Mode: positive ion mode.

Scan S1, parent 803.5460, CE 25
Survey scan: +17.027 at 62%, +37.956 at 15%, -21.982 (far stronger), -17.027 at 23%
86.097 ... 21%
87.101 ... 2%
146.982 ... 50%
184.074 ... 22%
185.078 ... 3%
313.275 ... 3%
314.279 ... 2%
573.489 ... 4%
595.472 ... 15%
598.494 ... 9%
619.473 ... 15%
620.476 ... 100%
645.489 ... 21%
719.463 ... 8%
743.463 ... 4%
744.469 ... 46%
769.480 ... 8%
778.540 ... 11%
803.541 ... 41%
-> Probably PC 36:5, C44H78NO8P, as [M+Na]+. The selected precursor is its M+1 isotope peak. (p = 0.83). RT = 8.2 min

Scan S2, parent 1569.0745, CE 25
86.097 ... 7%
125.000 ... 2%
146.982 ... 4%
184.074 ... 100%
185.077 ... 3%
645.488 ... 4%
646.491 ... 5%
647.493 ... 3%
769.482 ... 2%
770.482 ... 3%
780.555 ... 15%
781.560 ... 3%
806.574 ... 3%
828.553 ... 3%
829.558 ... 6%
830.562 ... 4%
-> Tentative composition C88H152N3O16P2+. RT = 8.3 min.
Peak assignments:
86.097: C5H12N+

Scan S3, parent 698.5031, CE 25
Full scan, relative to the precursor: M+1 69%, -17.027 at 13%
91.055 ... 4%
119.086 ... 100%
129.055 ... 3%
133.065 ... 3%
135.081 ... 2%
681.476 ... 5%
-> Likely formula C42H64O7 ([M+NH4]+, ion C42H68NO7+). (p = 0.71). RT = 8.4 min.
Peak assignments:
119.086: C9H11+
681.476: C42H65O7+ loss of NH3
Structure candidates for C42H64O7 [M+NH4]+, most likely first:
CCCCCCCCCCCCCCCCCC(=O)OCC(O)C1OC(c2ccc(C)c(C)c2)OC2COC(c3ccc(C)c(C)c3)OC21 0.33
none of these 0.67

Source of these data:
MS platform: Thermo Q Exactive Plus Orbitrap
Method: positive mode, reversed phase C18
Run type: pooled QC
Sample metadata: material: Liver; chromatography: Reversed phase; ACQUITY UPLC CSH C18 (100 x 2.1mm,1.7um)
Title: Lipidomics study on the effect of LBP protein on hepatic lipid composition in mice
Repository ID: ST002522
